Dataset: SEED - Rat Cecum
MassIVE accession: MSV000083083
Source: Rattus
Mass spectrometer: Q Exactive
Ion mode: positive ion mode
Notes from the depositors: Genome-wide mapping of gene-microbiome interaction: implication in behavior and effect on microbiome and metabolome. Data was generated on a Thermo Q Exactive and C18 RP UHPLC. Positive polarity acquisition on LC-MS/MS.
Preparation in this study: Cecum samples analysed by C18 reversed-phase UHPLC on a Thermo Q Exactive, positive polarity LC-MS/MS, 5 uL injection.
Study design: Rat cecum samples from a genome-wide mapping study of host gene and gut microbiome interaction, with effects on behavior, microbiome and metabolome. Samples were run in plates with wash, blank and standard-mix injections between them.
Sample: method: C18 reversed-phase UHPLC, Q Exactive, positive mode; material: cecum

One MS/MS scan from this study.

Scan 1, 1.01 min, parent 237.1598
LARGE [above 30% of base peak] | 237.159 [C13H21N2O2+ (precursor)]
MEDIUM [5-30%] | 190.123 [C12H16NO+],166.087 [C9H12NO2+],137.108 [C8H13N2+],120.081 [C8H10N+],119.073 [C8H9N+•]
SMALL [below 5%] | 191.127,84.865
Result: Ion formula C13H21N2O2+; adduct and structure open. This scan alone may not settle the call.
